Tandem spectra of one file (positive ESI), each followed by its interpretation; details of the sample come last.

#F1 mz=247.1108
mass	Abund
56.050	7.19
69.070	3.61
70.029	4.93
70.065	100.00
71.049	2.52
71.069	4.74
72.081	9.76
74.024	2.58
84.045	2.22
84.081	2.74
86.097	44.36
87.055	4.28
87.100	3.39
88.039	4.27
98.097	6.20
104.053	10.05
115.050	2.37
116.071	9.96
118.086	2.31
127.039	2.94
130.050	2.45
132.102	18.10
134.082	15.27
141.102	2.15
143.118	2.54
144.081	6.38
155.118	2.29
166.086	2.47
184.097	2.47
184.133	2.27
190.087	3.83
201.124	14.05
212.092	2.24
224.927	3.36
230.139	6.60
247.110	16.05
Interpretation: [M+H]+ of C10H18N2O3S; probably Methionylproline, CSCCC(N)C(=O)N1CCCC1C(=O)O or a near isomer. Likely class: Carboxylic acids and derivatives. This scan alone may not settle the call. tR 43 s.
Possible structures for C10H18N2O3S [M+H]+ (probability): Methionylproline, CSCCC(N)C(=O)N1CCCC1C(=O)O (70%) | something else (30%)

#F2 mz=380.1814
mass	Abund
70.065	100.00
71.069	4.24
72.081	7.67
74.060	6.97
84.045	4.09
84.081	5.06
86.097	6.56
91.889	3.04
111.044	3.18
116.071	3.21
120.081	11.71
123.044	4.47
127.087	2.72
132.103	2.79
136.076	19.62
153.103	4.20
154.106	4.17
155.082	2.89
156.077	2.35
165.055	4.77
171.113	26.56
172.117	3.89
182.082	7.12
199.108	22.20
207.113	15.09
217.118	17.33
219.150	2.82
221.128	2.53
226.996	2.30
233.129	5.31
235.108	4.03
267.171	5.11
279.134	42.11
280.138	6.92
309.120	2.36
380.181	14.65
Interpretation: Peaks explained: 279.134 C14H19N2O4+, 171.113 C8H15N2O2+, 70.065 C4H8N+. [M+H]+ of C18H25N3O6; a weak lead is Thr-Pro-Tyr, CC(O)C(N)C(=O)N1CCCC1C(=O)NC(Cc1ccc(O)cc1)C(=O)O or something close to it. tR 48 s.
Possible structures for C18H25N3O6 [M+H]+ (probability): Thr-Pro-Tyr, CC(O)C(N)C(=O)N1CCCC1C(=O)NC(Cc1ccc(O)cc1)C(=O)O (51%) | something else (49%)

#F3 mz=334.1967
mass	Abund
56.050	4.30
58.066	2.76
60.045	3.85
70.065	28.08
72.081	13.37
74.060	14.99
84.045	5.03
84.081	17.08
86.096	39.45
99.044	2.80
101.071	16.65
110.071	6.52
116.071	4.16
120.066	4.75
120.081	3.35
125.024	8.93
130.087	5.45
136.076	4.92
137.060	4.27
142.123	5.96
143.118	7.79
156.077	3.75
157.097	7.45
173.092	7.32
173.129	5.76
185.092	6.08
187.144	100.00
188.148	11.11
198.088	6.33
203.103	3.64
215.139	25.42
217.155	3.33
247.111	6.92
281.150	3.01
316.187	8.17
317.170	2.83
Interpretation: [M+H]+ of C14H27N3O6; a weak lead is Leu-Thr-Thr, CC(C)CC(N)C(=O)NC(C(=O)NC(C(=O)O)C(C)O)C(C)O or something close to it. tR 32 s.
Possible structures for C14H27N3O6 [M+H]+ (probability): Leu-Thr-Thr, CC(C)CC(N)C(=O)NC(C(=O)NC(C(=O)O)C(C)O)C(C)O (28%) | Ile-Thr-Thr, CCC(C)C(N)C(=O)NC(C(=O)NC(C(=O)O)C(C)O)C(C)O (8%) | something else (64%)

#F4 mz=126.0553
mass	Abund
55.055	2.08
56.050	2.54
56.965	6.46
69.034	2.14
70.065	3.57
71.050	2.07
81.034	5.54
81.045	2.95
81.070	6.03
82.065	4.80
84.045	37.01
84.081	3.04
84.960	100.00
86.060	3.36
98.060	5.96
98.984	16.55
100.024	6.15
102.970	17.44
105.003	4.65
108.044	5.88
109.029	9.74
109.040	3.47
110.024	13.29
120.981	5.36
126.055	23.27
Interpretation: Precursor loses C2H2O to 84.045. Peaks explained: 110.024 C5H4NO2+, 84.045 C4H6NO+. Best ion formula, uncertain: C6H8NO2+. May be an in-source fragment. Much of the strong signal is not assigned to this ion. tR 27 s.

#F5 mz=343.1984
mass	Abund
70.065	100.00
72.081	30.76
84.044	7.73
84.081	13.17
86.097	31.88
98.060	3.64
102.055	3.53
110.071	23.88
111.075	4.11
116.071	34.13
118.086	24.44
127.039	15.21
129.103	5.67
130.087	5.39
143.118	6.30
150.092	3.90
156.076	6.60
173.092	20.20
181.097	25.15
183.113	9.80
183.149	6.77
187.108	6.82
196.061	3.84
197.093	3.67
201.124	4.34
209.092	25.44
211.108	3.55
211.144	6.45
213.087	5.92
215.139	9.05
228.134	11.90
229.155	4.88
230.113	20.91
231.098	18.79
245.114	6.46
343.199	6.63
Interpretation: Main product ions: 116.071 C5H10NO2+, 70.065 C4H8N+. [M+H]+ of C15H26N4O5; a weak lead is Leu-Asn-Pro, CC(C)CC(N)C(=O)NC(CC(N)=O)C(=O)N1CCCC1C(=O)O or something close to it. tR 36 s.
Possible structures for C15H26N4O5 [M+H]+ (probability): Leu-Asn-Pro, CC(C)CC(N)C(=O)NC(CC(N)=O)C(=O)N1CCCC1C(=O)O (38%) | Ile-Asn-Pro, CCC(C)C(N)C(=O)NC(CC(N)=O)C(=O)N1CCCC1C(=O)O (7%) | something else (55%)

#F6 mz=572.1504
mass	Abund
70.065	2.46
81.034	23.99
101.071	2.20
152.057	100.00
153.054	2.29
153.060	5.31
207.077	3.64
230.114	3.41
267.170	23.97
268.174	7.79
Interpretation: Main product ions: 152.057 C5H6N5O+, 81.034 C5H5O+. [M+H]+ of C20H26N7O11P; a weak lead is Cc1cn(C2CC(O)C(COP(=O)(O)OC3CC(n4cnc5c(=O)[nH]c(N)nc54)OC3CO)O2)c(=O)[nH]c1=O or something close to it. Likely class: Pyrimidine nucleotides. tR 38 s.
Possible structures for C20H26N7O11P [M+H]+ (probability): Cc1cn(C2CC(OP(=O)(O)OCC3OC(n4cnc5c(=O)[nH]c(N)nc54)CC3O)C(CO)O2)c(=O)[nH]c1=O (14%) | Cc1cn(C2CC(O)C(COP(=O)(O)OC3CC(n4cnc5c(=O)[nH]c(N)nc54)OC3CO)O2)c(=O)[nH]c1=O (12%) | something else (74%)

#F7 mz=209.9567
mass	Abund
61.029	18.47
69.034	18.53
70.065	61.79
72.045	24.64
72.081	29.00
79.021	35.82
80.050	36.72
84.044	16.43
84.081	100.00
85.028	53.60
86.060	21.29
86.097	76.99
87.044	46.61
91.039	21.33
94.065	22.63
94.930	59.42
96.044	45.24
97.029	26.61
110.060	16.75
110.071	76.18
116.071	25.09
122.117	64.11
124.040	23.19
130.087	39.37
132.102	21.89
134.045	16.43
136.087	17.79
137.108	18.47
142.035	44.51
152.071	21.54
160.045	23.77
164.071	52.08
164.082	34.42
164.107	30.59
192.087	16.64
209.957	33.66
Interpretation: No formula scored well. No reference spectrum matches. tR 16 s.

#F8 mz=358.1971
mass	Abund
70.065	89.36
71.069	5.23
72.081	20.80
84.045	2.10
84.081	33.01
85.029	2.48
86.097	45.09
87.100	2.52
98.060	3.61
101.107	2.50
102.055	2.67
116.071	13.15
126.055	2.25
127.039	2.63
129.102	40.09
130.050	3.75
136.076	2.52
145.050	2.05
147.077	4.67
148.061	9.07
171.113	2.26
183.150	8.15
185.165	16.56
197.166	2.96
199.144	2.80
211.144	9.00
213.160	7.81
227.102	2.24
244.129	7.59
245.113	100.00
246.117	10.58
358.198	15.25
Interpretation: Fragments: 245.113 C10H17N2O5+, 70.065 C4H8N+. [M+H]+ of C16H27N3O6; a weak lead is Ile-Pro-Glu, CCC(C)C(N)C(=O)N1CCCC1C(=O)NC(CCC(=O)O)C(=O)O or something close to it. tR 42 s.
Possible structures for C16H27N3O6 [M+H]+ (probability): Ile-Pro-Glu, CCC(C)C(N)C(=O)N1CCCC1C(=O)NC(CCC(=O)O)C(=O)O (12%) | Leu-Pro-Glu, CC(C)CC(N)C(=O)N1CCCC1C(=O)NC(CCC(=O)O)C(=O)O (10%) | something else (78%)

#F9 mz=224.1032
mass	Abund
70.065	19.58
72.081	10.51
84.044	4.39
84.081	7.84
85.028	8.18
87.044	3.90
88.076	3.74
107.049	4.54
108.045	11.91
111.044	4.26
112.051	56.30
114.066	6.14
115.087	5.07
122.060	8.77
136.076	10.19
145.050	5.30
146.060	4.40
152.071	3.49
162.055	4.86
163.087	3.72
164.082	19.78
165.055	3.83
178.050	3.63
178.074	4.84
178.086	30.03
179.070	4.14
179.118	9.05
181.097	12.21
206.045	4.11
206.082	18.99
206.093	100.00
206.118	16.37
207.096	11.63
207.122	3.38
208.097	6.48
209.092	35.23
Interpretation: Precursor loses H2O to 206.093, HNCO to 181.097, C2H4O2 to 164.082. The ion is C10H14N3O3+. This scan alone may not settle the call. tR 26 s.

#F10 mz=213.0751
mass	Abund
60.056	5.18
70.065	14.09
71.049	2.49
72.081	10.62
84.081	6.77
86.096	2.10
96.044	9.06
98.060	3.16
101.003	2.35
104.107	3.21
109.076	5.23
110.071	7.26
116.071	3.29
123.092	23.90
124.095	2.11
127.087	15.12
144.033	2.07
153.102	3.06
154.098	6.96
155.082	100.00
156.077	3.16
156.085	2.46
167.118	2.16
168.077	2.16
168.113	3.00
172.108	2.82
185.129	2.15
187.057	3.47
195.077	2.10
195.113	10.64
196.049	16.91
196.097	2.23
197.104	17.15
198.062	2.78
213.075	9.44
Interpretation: Precursor loses NH3 to 196.049. [M+K]+ of C6H14N4O2; best candidate, uncertain: Arginine, NC(N)=NCCCC(N)C(=O)O. Likely class: Carboxylic acids and derivatives. This ion alone may not settle the call. tR 15 s.

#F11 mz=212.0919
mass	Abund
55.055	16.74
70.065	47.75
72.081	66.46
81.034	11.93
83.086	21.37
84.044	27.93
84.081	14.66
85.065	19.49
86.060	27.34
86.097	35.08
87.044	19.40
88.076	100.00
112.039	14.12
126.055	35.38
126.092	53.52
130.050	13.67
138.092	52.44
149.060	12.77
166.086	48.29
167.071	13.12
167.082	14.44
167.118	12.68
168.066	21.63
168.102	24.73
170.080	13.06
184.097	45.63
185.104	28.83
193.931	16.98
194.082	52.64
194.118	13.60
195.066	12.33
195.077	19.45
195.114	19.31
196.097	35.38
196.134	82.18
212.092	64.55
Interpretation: Precursor loses H2O to 194.082, CH2O2 to 166.086, C2H2O3 to 138.092, C3H2O3 to 126.092. Assigned ions: 126.092 C7H12NO+, 88.076 C4H10NO+, 72.081 C4H10N+. Ion C10H14NO4+, likely [M+H]+ of C10H13NO4; structure open. tR 50 s.

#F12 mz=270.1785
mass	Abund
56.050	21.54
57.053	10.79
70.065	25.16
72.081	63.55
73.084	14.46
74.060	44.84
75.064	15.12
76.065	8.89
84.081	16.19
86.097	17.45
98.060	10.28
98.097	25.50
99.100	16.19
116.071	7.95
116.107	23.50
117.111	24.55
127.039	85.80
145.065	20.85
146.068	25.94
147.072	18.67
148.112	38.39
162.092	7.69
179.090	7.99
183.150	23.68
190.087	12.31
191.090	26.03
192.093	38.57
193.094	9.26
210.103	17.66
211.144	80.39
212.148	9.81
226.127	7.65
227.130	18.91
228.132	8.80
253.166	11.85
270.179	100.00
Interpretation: By mass alone: 116.107 C6H14NO+, 98.097 C6H12N+, 86.097 C5H12N+, 84.081 C5H10N+, 74.060 C3H8NO+, 72.081 C4H10N+, 70.065 C4H8N+, 56.050 C3H6N+. Possible markers: 86.097 (leucine or isoleucine immonium), 84.081 (lysine or pipecolate immonium), 70.065 (proline immonium). No formula scored well. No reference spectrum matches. tR 45 s.

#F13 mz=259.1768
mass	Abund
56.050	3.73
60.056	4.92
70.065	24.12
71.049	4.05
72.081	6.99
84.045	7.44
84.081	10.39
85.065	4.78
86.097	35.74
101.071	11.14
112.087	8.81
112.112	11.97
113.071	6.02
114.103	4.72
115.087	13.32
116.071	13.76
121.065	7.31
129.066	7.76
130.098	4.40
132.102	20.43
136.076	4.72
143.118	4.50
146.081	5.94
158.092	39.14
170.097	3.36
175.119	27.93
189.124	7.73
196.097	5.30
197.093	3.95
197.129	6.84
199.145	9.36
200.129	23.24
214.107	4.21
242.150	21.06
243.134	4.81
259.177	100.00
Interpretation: Precursor loses NH3 to 242.150. Peaks explained: 175.119 C6H15N4O2+, 158.092 C6H12N3O2+, 86.097 C5H12N+. [M+H]+ of C11H22N4O3; a weak lead is Arg-C5:0, CCCCC(=O)NC(CCCNC(=N)N)C(=O)O or something close to it. The candidate was generated in silico. Likely class: Carboxylic acids and derivatives. tR 48 s.
Possible structures for C11H22N4O3 [M+H]+ (probability): Arg-C5:0, CCCCC(=O)NC(CCCNC(=N)N)C(=O)O (in silico) (52%) | CC(C)CC(=O)NC(CCCNC(=N)N)C(=O)O (in silico) (4%) | something else (44%)

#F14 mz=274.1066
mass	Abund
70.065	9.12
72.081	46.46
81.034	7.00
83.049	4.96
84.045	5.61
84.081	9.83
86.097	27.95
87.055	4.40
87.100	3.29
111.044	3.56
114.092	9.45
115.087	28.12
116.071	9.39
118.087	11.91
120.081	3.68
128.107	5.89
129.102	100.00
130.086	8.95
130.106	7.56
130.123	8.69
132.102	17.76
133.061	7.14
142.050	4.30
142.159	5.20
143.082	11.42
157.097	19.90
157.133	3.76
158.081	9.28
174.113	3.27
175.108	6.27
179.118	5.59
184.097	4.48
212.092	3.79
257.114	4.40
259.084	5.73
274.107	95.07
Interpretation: Best ion formula, uncertain: C15H16NO4+. This scan alone may not settle the call. tR 49 s.

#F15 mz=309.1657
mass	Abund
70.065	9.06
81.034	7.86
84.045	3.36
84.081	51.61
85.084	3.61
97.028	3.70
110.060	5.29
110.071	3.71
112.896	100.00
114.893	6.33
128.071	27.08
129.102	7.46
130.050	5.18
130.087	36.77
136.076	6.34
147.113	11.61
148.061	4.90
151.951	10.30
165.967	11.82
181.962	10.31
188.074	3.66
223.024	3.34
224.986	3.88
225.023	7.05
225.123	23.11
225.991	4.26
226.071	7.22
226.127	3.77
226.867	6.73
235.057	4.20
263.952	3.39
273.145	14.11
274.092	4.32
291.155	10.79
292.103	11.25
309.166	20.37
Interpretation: Precursor loses H2O to 291.155, 2 H2O to 273.145, C6H10O5 to 147.113. Ion C12H25N2O7+, likely [M+H]+ of C12H24N2O7; structure open. tR 14 s.
Possible structures for C12H24N2O7 [M+H]+ (probability): fructosyl-lysine, NC(CCCCNCC(=O)C(O)C(O)C(O)CO)C(=O)O (28%) | NCCCCC(NCC(=O)C(O)C(O)C(O)CO)C(=O)O (4%) | something else (68%)

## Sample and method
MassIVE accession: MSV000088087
